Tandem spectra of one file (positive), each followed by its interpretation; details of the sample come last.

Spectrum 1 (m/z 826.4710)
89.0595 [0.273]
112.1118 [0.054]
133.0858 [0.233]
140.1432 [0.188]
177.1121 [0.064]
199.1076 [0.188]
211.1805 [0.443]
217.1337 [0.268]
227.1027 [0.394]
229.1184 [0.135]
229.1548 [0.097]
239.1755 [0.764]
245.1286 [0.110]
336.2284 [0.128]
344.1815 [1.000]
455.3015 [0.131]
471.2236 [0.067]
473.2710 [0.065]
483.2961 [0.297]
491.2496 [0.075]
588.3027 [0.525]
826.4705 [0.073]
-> C42H64N7O10+; most likely C42H63N7O10 as [M+H]+. No structure assigned. Class: Carboxylic acids and derivatives. (p = 0.79). Observed at 7.1 min.
Assigned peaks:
- 826.4705 = C42H64N7O10+ (precursor)
- 588.3027 = C29H42N5O8+
- 491.2496 = C24H35N4O7+
- 473.2710 = C20H37N6O7+
- 336.2284 = C18H30N3O3+
- 245.1286 = C14H17N2O2+
- 239.1755 = C13H23N2O2+
- 229.1548 = C11H21N2O3+
- 229.1184 = C10H17N2O4+
- 227.1027 = C10H15N2O4+
- 217.1337 = C13H17N2O+
- 211.1805 = C12H23N2O+
- 199.1076 = C9H15N2O3+
- 140.1432 = C9H18N+
- 112.1118 = C7H14N+

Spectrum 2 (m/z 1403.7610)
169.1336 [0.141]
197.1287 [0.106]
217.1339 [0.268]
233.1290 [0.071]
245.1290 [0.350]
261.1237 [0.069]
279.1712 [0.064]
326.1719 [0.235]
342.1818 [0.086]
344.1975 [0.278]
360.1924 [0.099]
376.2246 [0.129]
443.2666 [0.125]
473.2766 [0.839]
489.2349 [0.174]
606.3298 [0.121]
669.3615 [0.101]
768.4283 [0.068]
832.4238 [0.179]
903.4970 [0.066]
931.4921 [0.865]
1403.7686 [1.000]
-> By mass alone: 169.1336 C9H17N2O+. Observed at 7.1 min.

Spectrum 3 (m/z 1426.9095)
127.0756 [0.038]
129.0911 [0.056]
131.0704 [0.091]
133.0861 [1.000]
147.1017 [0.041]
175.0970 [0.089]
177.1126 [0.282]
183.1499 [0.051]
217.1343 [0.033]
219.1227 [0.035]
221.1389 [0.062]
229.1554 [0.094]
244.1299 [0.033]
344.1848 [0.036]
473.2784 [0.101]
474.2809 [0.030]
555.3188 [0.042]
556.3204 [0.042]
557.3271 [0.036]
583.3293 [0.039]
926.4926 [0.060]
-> By mass alone: 133.0861 C6H13O3+, 131.0704 C6H11O3+, 129.0911 C7H13O2+. Observed at 7.1 min.

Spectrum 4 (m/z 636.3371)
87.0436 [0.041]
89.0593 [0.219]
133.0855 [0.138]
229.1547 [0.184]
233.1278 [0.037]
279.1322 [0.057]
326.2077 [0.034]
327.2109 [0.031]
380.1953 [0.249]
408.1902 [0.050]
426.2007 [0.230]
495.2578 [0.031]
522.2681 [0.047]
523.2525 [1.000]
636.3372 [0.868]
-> Tentative composition C32H47N5NaO7+. (p = 0.51). Observed at 7.1 min.
Assigned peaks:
- 636.3372 = C32H47N5NaO7+ (precursor)
- 523.2525 = C26H36N4NaO6+
- 522.2681 = C26H37N5NaO5+
- 279.1322 = C12H20N2NaO4+
- 229.1547 = C11H21N2O3+
- 87.0436 = C4H7O2+

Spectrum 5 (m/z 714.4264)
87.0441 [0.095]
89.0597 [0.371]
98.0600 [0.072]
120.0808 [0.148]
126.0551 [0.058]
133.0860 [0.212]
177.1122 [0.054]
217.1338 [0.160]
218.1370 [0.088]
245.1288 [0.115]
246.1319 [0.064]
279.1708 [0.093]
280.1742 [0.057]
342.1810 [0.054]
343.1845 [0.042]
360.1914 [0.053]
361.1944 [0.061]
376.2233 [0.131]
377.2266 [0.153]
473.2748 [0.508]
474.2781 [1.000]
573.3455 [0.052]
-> By mass alone: 133.0860 C6H13O3+, 126.0551 C6H8NO2+, 120.0808 C8H10N+, 98.0600 C5H8NO+, 89.0597 C4H9O2+, 87.0441 C4H7O2+. Observed at 7.1 min.

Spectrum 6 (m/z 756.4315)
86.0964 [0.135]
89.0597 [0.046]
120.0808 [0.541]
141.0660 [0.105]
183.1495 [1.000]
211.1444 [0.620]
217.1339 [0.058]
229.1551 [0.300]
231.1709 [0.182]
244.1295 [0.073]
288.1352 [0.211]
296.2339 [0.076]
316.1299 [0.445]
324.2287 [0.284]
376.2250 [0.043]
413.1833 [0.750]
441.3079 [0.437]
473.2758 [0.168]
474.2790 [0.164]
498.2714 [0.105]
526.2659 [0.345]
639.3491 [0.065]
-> Tentative composition C38H58N7O9+. (p = 0.76). Observed at 7.1 min.
Assigned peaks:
- 639.3491 = C33H47N6O7+
- 526.2659 = C27H36N5O6+
- 441.3079 = C22H41N4O5+
- 376.2250 = C21H26N7+
- 324.2287 = C17H30N3O3+
- 296.2339 = C16H30N3O2+
- 231.1709 = C11H23N2O3+
- 229.1551 = C11H21N2O3+
- 217.1339 = C13H17N2O+
- 211.1444 = C11H19N2O2+
- 183.1495 = C10H19N2O+
- 141.0660 = C6H9N2O2+
- 120.0808 = C8H10N+
- 86.0964 = C5H12N+

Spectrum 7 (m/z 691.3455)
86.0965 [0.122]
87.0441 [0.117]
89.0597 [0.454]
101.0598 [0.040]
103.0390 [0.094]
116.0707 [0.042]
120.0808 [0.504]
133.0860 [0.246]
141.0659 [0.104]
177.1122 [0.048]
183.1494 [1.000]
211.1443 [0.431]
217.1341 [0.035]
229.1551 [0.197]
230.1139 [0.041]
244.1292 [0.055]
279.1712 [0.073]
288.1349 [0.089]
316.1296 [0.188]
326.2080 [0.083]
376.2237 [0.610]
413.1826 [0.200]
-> Tentative composition C36H47N6O8+. (p = 0.78). Observed at 7.1 min.
Assigned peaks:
- 413.1826 = C21H25N4O5+
- 376.2237 = C20H30N3O4+
- 326.2080 = C16H28N3O4+
- 316.1296 = C16H18N3O4+
- 288.1349 = C15H18N3O3+
- 279.1712 = C15H23N2O3+
- 244.1292 = C10H18N3O4+
- 230.1139 = C9H16N3O4+
- 229.1551 = C11H21N2O3+
- 211.1443 = C11H19N2O2+
- 183.1494 = C10H19N2O+
- 141.0659 = C6H9N2O2+
- 120.0808 = C8H10N+
- 116.0707 = C5H10NO2+
- 103.0390 = C4H7O3+
- 101.0598 = C5H9O2+
- 87.0441 = C4H7O2+
- 86.0965 = C5H12N+

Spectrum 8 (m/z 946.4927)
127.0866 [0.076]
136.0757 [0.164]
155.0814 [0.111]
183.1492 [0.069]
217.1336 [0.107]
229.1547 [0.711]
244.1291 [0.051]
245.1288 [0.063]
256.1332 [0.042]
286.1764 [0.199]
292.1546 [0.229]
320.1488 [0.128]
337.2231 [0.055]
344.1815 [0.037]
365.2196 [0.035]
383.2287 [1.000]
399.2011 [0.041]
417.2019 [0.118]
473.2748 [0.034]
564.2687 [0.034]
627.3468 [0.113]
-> By mass alone: 155.0814 C7H11N2O2+, 136.0757 C8H10NO+, 127.0866 C6H11N2O+. Observed at 7.1 min.

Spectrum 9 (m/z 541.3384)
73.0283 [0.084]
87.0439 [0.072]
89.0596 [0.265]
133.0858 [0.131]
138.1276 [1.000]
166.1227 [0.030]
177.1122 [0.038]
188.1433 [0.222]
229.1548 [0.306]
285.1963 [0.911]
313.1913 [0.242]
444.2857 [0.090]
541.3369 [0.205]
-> By mass alone: 138.1276 C9H16N+, 133.0858 C6H13O3+, 89.0596 C4H9O2+, 87.0439 C4H7O2+, 73.0283 C3H5O2+. Observed at 7.2 min.

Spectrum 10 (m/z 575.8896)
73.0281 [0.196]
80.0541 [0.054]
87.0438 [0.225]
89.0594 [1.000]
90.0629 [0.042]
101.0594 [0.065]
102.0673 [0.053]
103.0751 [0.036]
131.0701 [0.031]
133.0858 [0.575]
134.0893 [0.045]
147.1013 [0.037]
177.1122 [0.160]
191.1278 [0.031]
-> By mass alone: 133.0858 C6H13O3+, 101.0594 C5H9O2+, 89.0594 C4H9O2+, 87.0438 C4H7O2+, 73.0281 C3H5O2+. Observed at 7.2 min.

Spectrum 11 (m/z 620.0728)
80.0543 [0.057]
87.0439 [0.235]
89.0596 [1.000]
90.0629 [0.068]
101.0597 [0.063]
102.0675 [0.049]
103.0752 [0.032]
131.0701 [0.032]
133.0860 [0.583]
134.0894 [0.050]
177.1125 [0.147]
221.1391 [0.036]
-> Tentative formulas, best first: C22H22NO20+ (77% of fragment height). By mass alone: 133.0860 C6H13O3+, 101.0597 C5H9O2+, 89.0596 C4H9O2+, 87.0439 C4H7O2+. Observed at 7.3 min.

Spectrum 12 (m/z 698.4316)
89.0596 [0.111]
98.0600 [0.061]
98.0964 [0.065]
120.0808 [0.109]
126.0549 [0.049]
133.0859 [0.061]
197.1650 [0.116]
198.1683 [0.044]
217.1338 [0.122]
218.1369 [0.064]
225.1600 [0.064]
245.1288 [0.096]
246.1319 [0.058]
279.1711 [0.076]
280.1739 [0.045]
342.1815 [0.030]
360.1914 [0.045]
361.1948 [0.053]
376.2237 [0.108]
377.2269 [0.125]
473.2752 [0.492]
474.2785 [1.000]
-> Tentative composition C38H60N5O5S+. (p = 0.59). Observed at 7.3 min.
Assigned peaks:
- 474.2785 = C26H40N3O3S+
- 473.2752 = C25H37N4O5+
- 376.2237 = C20H30N3O4+
- 360.1914 = C19H26N3O4+
- 279.1711 = C15H23N2O3+
- 246.1319 = C15H20NS+
- 245.1288 = C14H17N2O2+
- 225.1600 = C12H21N2O2+
- 217.1338 = C13H17N2O+
- 197.1650 = C11H21N2O+
- 126.0549 = C6H8NO2+
- 120.0808 = C8H10N+
- 98.0964 = C6H12N+
- 98.0600 = C5H8NO+

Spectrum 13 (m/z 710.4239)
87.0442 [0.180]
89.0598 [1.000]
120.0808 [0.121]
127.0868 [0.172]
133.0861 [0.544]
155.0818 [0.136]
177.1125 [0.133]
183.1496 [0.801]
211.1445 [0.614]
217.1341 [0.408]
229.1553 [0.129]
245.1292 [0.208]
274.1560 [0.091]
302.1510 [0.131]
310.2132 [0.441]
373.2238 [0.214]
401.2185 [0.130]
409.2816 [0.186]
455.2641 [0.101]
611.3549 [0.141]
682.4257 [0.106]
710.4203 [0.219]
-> Tentative composition C37H56N7O7+. (p = 0.56). Observed at 7.3 min.
Assigned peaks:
- 710.4203 = C37H56N7O7+ (precursor)
- 682.4257 = C36H56N7O6+ loss of CO
- 611.3549 = C32H47N6O6+ loss of C5H9NO
- 455.2641 = C25H35N4O4+
- 409.2816 = C21H37N4O4+
- 401.2185 = C21H29N4O4+
- 373.2238 = C20H29N4O3+
- 310.2132 = C16H28N3O3+
- 245.1292 = C14H17N2O2+
- 229.1553 = C11H21N2O3+
- 217.1341 = C13H17N2O+
- 211.1445 = C11H19N2O2+
- 183.1496 = C10H19N2O+
- 155.0818 = C7H11N2O2+
- 127.0868 = C6H11N2O+
- 120.0808 = C8H10N+
- 87.0442 = C4H7O2+

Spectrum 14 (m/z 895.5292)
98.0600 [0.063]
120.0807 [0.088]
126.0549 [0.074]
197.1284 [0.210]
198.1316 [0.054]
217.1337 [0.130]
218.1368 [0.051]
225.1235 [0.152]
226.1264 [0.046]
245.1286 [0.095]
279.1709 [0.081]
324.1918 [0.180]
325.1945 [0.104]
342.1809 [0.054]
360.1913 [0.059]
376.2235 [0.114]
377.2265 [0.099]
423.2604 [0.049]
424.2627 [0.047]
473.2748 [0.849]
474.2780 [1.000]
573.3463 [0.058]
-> By mass alone: 126.0549 C6H8NO2+, 120.0807 C8H10N+, 98.0600 C5H8NO+. Observed at 7.3 min.

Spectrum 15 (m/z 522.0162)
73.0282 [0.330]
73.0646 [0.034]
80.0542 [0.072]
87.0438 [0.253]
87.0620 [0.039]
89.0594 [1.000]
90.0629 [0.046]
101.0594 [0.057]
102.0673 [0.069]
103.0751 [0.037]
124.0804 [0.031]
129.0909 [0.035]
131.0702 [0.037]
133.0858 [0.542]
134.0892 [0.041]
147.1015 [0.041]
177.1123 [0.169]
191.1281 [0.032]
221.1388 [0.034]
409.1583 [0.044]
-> By mass alone: 133.0858 C6H13O3+, 101.0594 C5H9O2+, 89.0594 C4H9O2+, 87.0438 C4H7O2+, 73.0282 C3H5O2+. Observed at 7.3 min.

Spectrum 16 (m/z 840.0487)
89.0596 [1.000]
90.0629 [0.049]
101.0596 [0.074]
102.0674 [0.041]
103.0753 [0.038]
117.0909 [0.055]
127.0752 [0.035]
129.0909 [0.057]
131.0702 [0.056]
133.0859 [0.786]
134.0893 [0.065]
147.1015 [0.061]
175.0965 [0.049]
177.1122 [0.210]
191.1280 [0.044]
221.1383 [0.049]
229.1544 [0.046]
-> By mass alone: 147.1015 C7H15O3+, 133.0859 C6H13O3+, 131.0702 C6H11O3+, 129.0909 C7H13O2+, 117.0909 C6H13O2+, 101.0596 C5H9O2+, 89.0596 C4H9O2+. Observed at 7.4 min.

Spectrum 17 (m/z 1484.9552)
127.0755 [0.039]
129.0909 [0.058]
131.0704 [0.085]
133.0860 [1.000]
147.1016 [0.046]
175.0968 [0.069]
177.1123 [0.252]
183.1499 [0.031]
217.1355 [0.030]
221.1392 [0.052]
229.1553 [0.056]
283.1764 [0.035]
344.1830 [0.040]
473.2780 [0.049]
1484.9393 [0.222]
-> By mass alone: 133.0860 C6H13O3+, 131.0704 C6H11O3+, 129.0909 C7H13O2+. Observed at 7.4 min.

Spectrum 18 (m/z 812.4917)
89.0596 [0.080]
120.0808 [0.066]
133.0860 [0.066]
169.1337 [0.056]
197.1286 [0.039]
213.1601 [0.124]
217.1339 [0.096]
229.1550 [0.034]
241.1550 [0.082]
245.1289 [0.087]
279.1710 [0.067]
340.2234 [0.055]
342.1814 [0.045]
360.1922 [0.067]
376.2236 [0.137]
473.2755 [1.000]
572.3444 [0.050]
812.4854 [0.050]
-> By mass alone: 169.1337 C9H17N2O+, 133.0860 C6H13O3+, 120.0808 C8H10N+, 89.0596 C4H9O2+. Observed at 7.4 min.

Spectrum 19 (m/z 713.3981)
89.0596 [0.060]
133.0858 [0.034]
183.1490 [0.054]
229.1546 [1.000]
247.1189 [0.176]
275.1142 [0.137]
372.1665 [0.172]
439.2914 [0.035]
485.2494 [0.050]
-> Tentative composition C35H53N8O8+. (p = 0.51). Observed at 7.4 min.
Assigned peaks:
- 485.2494 = C24H33N6O5+
- 275.1142 = C13H15N4O3+
- 247.1189 = C12H15N4O2+
- 229.1546 = C11H21N2O3+
- 183.1490 = C10H19N2O+

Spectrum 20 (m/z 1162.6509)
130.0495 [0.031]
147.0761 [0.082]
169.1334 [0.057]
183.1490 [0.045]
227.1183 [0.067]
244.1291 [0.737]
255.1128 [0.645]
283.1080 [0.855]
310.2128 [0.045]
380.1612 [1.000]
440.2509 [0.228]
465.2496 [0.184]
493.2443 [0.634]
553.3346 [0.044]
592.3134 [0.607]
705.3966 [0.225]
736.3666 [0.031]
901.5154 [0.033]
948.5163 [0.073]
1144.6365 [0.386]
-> Neutral losses: H2O to 1144.6365. By mass alone: 169.1334 C9H17N2O+, 147.0761 C5H11N2O3+. Observed at 7.4 min.

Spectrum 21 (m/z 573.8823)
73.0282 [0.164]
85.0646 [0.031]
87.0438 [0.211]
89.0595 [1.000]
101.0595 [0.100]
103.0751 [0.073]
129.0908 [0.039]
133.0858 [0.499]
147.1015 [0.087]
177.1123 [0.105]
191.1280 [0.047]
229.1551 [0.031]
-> By mass alone: 147.1015 C7H15O3+, 133.0858 C6H13O3+, 103.0751 C5H11O2+, 101.0595 C5H9O2+, 89.0595 C4H9O2+, 87.0438 C4H7O2+, 73.0282 C3H5O2+. Observed at 7.4 min.

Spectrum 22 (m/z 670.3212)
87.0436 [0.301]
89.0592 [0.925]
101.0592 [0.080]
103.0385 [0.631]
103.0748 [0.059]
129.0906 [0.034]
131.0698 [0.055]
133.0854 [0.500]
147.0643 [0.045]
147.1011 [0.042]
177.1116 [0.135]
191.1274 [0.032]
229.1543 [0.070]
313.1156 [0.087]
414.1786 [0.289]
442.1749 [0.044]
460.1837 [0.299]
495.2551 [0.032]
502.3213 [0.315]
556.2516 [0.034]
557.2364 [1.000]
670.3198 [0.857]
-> By mass alone: 103.0385 C4H7O3+, 89.0592 C4H9O2+, 87.0436 C4H7O2+. Observed at 7.4 min.

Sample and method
Organism or sample type: Escherichia coli
MS platform: Orbitrap ID-X
Preparation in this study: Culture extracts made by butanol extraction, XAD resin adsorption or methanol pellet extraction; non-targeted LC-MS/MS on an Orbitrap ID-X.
Extract: XAD resin
Method: Orbitrap ID-X LC-MS/MS
Medium: LB
Data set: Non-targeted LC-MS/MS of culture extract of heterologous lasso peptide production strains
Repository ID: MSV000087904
